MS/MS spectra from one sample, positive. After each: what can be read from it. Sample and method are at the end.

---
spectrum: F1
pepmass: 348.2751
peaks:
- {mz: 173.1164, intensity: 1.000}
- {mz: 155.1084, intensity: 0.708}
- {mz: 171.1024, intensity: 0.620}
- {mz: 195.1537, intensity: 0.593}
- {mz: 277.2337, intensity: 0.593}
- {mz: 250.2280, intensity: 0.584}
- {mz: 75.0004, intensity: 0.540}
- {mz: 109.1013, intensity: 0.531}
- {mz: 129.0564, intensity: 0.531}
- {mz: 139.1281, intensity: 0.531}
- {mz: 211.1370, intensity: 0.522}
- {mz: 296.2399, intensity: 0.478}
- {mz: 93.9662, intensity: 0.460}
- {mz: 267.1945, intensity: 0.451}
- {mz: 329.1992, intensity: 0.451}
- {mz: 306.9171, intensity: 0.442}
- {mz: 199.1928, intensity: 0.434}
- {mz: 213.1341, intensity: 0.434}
Ion formula probably C18H38NO5+. This spectrum alone may not be enough to confirm it. Much of the strong signal is not assigned to this ion. It comes off at 4.6 min.

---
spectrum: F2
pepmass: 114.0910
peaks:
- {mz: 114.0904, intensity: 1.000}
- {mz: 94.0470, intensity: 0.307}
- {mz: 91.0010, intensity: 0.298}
The ion is C6H12NO+. A better scan would help confirm this. It comes off at 4.9 min.

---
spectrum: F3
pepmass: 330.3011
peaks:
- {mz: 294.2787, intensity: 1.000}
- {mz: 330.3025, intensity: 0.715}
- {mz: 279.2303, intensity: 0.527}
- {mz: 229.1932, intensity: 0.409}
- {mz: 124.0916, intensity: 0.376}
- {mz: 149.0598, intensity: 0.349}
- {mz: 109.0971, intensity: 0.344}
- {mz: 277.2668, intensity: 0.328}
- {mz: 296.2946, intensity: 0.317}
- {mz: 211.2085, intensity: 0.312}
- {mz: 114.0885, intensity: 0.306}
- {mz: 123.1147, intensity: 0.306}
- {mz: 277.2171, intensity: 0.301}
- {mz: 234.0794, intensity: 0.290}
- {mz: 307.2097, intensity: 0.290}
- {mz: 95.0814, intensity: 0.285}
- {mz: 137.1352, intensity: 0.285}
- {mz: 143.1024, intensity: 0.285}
Ion formula probably C19H40NO3+. Much of the strong signal is not assigned to this ion. It comes off at 5.2 min.

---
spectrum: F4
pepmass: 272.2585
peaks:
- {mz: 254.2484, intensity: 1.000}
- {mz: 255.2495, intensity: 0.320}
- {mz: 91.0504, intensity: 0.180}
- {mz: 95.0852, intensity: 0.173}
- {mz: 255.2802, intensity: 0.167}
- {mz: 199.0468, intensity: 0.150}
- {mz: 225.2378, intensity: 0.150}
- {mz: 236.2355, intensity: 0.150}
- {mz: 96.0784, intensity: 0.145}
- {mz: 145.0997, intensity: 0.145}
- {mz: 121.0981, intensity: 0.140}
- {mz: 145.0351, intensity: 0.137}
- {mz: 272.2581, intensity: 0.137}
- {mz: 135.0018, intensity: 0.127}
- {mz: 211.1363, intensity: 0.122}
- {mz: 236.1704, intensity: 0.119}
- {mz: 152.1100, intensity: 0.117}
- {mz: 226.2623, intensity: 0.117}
Ion C16H34NO2+, likely [M+H]+ of C16H33NO2; structure open. Much of the strong signal is not assigned to this ion. It comes off at 5.0 min.

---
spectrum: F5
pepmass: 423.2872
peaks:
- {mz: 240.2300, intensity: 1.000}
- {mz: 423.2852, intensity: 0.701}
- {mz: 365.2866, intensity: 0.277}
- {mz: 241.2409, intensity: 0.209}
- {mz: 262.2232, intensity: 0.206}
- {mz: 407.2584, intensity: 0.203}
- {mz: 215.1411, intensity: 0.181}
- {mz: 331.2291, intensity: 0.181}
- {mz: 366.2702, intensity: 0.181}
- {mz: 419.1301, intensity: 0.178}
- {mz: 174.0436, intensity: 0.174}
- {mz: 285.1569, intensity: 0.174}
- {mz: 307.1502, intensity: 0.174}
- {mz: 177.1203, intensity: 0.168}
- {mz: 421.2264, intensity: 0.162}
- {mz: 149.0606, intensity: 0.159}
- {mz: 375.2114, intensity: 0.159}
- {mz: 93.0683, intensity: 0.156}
[M+H]+ of C20H42N2O5S; a weak lead is CCCCCCCCCCCC(=O)NCCC[N+](C)(C)CC(O)CS(=O)(=O)[O-] or something close to it. A better scan would help confirm this. Confidence 0.66. It comes off at 4.8 min.
Structure candidates for C20H42N2O5S [M+H]+, most likely first: CCCCCCCCCCCC(=O)NCCC[N+](C)(C)CC(O)CS(=O)(=O)[O-] 66%; something else 34%
Peak formulas, by exact mass: m/z 423.2852 C20H43N2O5S+ (precursor); m/z 407.2584 C19H39N2O5S+ (CH4 lost); m/z 366.2702 C18H40NO4S+ (C2H3NO lost); m/z 331.2291 C18H35O3S+ (C2H8N2O2 lost); m/z 240.2300 C15H30NO+; m/z 215.1411 C15H19O+; m/z 149.0606 C9H9O2+; m/z 93.0683 C7H9+

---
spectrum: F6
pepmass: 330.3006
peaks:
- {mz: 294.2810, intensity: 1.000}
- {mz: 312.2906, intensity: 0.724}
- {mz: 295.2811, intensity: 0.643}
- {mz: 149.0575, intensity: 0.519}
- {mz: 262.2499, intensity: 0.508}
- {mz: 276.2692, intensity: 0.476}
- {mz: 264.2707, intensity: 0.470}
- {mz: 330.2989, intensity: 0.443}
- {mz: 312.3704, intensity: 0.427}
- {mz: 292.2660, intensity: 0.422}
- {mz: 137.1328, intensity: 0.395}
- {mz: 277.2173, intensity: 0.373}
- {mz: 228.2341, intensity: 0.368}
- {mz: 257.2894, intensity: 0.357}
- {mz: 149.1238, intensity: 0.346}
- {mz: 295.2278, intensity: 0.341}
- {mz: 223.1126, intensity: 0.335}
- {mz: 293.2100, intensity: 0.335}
Ion formula probably C19H40NO3+. Much of the strong signal is not assigned to this ion. It comes off at 5.2 min.

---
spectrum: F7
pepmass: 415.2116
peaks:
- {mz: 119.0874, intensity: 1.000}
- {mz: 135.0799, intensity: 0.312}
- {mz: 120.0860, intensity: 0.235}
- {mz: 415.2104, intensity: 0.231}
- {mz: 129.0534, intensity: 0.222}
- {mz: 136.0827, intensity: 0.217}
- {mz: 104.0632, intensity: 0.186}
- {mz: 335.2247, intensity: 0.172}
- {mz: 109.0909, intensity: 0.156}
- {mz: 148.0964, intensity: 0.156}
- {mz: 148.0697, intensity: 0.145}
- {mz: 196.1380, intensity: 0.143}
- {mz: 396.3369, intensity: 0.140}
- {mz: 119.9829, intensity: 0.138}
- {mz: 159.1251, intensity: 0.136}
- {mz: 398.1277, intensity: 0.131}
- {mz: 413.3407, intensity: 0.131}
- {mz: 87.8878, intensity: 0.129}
Ion formula probably C24H31O6+. Much of the strong signal is not assigned to this ion. It comes off at 5.4 min.

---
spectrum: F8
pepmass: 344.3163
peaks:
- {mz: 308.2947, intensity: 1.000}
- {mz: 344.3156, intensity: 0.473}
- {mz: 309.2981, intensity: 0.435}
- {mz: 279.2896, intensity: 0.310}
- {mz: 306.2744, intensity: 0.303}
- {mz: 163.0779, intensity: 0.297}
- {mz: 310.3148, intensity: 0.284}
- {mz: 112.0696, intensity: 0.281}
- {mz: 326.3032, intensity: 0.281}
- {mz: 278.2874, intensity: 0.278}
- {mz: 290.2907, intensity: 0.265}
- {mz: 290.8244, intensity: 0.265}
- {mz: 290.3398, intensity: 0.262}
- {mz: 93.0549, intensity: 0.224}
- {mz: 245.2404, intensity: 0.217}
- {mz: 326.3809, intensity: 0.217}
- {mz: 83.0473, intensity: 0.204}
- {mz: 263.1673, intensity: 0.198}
The ion is C20H42NO3+. Much of the strong signal is not assigned to this ion. It comes off at 5.5 min.

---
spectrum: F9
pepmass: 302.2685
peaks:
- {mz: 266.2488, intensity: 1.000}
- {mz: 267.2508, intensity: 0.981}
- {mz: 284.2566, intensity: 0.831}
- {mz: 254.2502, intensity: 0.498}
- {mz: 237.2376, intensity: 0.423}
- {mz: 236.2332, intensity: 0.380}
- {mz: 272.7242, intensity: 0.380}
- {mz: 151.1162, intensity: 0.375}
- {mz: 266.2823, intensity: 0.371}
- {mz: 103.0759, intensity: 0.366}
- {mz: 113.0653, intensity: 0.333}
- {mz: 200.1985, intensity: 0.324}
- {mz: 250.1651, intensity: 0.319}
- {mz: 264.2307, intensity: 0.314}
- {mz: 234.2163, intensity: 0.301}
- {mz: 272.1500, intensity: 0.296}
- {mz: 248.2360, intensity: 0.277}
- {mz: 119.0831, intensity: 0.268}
Ion formula probably C17H36NO3+. Much of the strong signal is not assigned to this ion. It comes off at 4.7 min.

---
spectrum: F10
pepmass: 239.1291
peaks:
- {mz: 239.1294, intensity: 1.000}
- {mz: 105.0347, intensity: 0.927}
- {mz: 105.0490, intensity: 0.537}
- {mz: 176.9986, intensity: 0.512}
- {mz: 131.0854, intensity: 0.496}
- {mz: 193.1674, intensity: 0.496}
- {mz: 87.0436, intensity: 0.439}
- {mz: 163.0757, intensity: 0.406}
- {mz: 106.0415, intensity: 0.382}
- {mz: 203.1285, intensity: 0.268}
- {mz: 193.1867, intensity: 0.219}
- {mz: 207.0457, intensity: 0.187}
Ion C13H19O4+, likely [M+H]+ of C13H18O4; structure open. Likely class: Benzene and substituted derivatives. A better scan would help confirm this. Confidence 0.92. It comes off at 4.1 min.
Structure candidates for C13H18O4 [M+H]+, most likely first: 1-(2-hydroxypropoxy)propan-2-yl benzoate, CC(O)COCC(C)OC(=O)c1ccccc1 17%; 1-(1-hydroxypropan-2-yloxy)propan-2-yl benzoate, CC(CO)OCC(C)OC(=O)c1ccccc1 8%; 2-(2-hydroxypropoxy)propyl benzoate, CC(O)COC(C)COC(=O)c1ccccc1 8%; 3-(3-hydroxypropoxy)propyl benzoate, O=C(OCCCOCCCO)c1ccccc1 5%; 2-(1-hydroxypropan-2-yloxy)propyl benzoate, CC(CO)OC(C)COC(=O)c1ccccc1 4%; something else 58%
Peak formulas, by exact mass: m/z 239.1294 C13H19O4+ (precursor); m/z 163.0757 C10H11O2+ (C3H8O2 lost); m/z 131.0854 C10H11+; m/z 105.0347 C7H5O+; m/z 87.0436 C4H7O2+

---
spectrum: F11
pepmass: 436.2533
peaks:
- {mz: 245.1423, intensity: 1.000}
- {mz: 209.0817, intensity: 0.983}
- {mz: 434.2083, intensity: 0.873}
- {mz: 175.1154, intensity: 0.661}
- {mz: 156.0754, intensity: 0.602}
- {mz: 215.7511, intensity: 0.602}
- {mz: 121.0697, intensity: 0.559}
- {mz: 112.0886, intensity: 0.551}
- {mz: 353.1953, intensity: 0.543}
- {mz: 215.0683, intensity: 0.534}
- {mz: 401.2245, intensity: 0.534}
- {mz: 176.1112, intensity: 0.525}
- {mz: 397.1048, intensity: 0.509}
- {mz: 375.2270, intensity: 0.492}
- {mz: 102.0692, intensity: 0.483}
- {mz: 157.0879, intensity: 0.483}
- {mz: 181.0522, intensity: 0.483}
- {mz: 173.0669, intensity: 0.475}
The ion is C20H38NO9+. A better scan would help confirm this. It comes off at 4.2 min.

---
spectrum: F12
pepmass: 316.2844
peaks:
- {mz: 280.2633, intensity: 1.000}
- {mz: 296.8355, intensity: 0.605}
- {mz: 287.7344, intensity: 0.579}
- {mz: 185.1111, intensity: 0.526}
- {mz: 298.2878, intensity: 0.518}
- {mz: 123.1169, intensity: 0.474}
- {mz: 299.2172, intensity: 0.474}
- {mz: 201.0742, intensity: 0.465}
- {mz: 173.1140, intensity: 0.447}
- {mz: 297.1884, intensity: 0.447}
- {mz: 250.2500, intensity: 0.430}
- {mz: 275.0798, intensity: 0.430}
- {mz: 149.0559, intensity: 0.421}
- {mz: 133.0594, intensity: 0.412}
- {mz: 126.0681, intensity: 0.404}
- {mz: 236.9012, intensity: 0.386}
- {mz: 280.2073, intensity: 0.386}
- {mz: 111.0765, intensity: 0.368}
Ion formula probably C18H38NO3+. Much of the strong signal is not assigned to this ion. It comes off at 5.1 min.

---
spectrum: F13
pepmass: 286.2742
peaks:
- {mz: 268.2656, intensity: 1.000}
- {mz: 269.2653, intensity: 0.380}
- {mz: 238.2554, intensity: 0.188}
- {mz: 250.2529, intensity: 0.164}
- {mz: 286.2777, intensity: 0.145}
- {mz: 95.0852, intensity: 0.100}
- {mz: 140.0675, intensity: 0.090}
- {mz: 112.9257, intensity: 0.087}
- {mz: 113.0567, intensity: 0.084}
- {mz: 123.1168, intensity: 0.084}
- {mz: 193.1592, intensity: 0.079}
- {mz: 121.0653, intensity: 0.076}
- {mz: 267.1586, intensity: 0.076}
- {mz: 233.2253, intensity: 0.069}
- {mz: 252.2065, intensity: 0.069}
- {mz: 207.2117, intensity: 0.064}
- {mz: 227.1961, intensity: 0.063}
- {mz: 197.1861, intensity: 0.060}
Ion C17H36NO2+, likely [M+H]+ of C17H35NO2; structure open. A better scan would help confirm this. Confidence 0.81. It comes off at 5.4 min.
Peak formulas, by exact mass: m/z 268.2656 C17H34NO+ (H2O lost); m/z 250.2529 C17H32N+ (2 H2O lost); m/z 233.2253 C17H29+ (2 H2O + NH3 lost); m/z 207.2117 C15H27+ (C2H9NO2 lost); m/z 123.1168 C9H15+; m/z 95.0852 C7H11+

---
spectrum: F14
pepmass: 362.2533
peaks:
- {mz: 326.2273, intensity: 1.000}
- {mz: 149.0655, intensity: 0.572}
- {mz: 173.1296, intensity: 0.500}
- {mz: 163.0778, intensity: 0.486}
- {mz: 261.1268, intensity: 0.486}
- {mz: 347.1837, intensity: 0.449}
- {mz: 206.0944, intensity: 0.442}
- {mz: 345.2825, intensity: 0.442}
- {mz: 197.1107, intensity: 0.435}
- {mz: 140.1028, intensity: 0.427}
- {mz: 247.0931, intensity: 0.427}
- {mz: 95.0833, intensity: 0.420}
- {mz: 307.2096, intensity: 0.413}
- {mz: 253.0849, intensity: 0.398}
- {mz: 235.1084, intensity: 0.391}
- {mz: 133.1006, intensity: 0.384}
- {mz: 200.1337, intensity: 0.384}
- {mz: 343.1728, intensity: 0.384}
Ion formula probably C18H36NO6+. A better scan would help confirm this. Much of the strong signal is not assigned to this ion. It comes off at 3.4 min.

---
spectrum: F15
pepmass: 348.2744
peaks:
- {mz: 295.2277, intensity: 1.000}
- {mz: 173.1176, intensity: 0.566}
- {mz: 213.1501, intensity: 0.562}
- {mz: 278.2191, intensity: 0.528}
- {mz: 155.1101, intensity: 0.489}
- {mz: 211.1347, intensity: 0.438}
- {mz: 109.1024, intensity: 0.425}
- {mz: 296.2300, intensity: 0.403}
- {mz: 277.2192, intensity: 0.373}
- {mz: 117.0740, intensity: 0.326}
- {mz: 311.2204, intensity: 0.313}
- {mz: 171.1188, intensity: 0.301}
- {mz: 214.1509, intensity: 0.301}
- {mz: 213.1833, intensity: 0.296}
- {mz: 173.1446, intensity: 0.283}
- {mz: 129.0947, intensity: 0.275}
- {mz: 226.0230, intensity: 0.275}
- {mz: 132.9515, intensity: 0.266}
Ion formula probably C18H38NO5+. Much of the strong signal is not assigned to this ion. It comes off at 4.3 min.

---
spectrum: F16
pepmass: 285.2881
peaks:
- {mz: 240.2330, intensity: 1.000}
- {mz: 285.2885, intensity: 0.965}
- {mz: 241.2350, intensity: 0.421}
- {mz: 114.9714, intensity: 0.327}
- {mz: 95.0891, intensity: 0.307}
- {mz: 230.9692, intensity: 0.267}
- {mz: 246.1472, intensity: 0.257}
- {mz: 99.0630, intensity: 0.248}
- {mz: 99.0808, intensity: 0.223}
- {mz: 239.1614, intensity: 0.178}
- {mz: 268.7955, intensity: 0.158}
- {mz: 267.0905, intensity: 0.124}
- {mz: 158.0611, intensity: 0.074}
The ion is C17H37N2O+. A better scan would help confirm this. It comes off at 4.8 min.

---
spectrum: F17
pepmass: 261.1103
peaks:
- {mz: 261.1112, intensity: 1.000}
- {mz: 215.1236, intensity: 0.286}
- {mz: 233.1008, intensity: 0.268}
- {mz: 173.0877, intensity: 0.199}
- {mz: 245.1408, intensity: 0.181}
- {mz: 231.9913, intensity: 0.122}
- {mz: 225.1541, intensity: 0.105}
Ion formula probably C13H18NaO4+. A better scan would help confirm this. It comes off at 4.2 min.

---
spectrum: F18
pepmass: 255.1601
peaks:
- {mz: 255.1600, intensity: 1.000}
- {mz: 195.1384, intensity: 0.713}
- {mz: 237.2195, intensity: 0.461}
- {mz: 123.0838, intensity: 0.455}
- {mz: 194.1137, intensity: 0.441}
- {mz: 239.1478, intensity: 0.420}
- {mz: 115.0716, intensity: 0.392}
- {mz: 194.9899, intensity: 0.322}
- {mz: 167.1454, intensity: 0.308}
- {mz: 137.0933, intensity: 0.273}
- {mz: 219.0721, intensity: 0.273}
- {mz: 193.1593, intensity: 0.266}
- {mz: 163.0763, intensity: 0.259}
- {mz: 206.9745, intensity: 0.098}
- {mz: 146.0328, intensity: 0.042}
Ion formula probably C14H23O4+. A better scan would help confirm this. Much of the strong signal is not assigned to this ion. It comes off at 4.7 min.

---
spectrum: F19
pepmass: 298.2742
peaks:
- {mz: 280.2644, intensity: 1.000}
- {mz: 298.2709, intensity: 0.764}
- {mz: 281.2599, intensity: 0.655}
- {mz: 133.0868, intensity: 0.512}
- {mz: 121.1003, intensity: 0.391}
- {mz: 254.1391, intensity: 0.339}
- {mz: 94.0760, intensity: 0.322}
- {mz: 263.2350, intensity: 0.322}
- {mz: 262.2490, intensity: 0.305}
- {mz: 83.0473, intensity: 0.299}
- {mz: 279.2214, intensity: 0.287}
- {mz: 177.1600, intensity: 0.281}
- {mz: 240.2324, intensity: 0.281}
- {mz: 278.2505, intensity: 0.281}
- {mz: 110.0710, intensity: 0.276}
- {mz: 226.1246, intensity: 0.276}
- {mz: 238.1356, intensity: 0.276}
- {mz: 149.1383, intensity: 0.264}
The ion is C18H36NO2+. Much of the strong signal is not assigned to this ion. It comes off at 5.0 min.

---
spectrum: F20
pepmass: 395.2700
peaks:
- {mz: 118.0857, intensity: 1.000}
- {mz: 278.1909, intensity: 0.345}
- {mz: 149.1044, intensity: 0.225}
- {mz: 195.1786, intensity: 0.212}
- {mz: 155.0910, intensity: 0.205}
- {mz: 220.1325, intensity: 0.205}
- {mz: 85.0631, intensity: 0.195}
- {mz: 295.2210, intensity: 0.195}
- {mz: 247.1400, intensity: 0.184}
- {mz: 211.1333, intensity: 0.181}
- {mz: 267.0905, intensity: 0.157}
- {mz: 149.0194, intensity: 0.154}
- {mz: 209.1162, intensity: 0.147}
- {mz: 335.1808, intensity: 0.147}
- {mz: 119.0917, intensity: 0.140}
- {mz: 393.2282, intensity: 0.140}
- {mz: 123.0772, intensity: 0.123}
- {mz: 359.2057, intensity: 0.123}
Low-mass fragments fit 118.0857 C5H12NO2+. It comes off at 4.2 min.

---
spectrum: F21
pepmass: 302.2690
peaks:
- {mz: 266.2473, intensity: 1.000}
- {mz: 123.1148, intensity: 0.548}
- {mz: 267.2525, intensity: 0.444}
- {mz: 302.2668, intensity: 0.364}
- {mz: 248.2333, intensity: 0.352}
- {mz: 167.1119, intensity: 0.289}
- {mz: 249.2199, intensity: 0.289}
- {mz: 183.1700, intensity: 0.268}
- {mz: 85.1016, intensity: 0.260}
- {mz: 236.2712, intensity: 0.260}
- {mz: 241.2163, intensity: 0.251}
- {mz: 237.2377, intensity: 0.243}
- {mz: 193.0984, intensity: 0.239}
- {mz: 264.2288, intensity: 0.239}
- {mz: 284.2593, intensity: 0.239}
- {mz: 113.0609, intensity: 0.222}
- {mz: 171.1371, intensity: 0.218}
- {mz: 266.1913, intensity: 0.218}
Ion formula probably C17H36NO3+. It comes off at 4.7 min.

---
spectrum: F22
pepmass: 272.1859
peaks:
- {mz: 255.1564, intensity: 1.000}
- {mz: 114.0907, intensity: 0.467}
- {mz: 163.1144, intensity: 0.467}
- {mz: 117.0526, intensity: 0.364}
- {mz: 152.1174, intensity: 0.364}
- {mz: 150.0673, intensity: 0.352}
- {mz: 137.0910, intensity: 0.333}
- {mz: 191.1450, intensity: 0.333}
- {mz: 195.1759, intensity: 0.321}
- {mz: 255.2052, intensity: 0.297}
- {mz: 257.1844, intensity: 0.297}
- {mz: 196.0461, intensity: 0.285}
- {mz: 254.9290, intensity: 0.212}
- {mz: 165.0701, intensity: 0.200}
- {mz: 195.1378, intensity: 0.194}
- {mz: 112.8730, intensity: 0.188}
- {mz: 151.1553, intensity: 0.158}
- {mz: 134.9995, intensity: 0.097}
Ion formula probably C14H26NO4+. A better scan would help confirm this. Much of the strong signal is not assigned to this ion. It comes off at 4.7 min.

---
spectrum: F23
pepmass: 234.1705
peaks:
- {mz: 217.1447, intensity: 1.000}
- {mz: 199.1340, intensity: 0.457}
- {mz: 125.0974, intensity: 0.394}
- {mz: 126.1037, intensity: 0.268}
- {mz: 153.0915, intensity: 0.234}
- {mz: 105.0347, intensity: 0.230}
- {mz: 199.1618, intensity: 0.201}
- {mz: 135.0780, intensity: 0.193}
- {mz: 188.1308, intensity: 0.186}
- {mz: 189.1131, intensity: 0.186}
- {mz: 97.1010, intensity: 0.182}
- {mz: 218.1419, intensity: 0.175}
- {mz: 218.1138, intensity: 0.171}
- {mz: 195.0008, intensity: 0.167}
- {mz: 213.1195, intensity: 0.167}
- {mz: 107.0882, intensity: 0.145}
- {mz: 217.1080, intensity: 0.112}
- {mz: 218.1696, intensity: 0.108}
Tentatively azelaic acid monoethyl ester, CCOC(=O)CCCCCCCC(=O)O (C11H20O4, [M+NH4]+). Confidence 0.59. It comes off at 4.4 min.
Structure candidates for C11H20O4 [M+NH4]+, most likely first: azelaic acid monoethyl ester, CCOC(=O)CCCCCCCC(=O)O 59%; something else 41%
Peak formulas, by exact mass: m/z 217.1447 C11H21O4+ (NH3 lost); m/z 199.1340 C11H19O3+ (H2O + NH3 lost); m/z 189.1131 C9H17O4+ (C2H7N lost); m/z 153.0915 C9H13O2+ (C2H11NO2 lost); m/z 125.0974 C8H13O+; m/z 105.0347 C7H5O+; m/z 97.1010 C7H13+

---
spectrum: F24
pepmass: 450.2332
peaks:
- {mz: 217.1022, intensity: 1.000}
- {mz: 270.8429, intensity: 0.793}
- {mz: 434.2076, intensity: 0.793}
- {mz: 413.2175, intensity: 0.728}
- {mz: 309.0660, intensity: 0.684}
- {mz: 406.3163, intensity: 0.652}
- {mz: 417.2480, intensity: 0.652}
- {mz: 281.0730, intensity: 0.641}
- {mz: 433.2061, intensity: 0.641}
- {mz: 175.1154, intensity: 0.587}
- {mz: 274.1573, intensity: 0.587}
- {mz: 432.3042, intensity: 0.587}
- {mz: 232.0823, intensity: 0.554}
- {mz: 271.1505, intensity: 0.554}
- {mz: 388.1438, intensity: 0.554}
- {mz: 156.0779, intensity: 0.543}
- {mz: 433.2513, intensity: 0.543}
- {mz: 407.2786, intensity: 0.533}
The ion is C20H36NO10+. A better scan would help confirm this. It comes off at 4.3 min.

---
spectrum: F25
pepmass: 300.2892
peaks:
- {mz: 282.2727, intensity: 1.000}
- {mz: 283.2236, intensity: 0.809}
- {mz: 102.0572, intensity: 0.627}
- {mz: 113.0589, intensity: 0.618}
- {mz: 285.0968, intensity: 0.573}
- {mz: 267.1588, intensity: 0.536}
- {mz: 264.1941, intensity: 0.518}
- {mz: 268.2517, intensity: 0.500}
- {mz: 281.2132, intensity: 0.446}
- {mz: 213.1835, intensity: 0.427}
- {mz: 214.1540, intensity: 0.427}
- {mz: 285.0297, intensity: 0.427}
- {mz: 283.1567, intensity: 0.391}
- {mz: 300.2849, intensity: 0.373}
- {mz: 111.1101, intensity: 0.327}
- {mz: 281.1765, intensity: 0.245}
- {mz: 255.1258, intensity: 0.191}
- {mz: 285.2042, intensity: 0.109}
Ion formula probably C18H38NO2+. Much of the strong signal is not assigned to this ion. It comes off at 5.5 min.

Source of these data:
Sample origin: Homo sapiens
MS platform: maXis
Sample: clinical group: healthy; treatment: personal products resumed; method: C18 positive ESI, maXis Q-TOF; time: week 9; material: skin swab, Face
Study: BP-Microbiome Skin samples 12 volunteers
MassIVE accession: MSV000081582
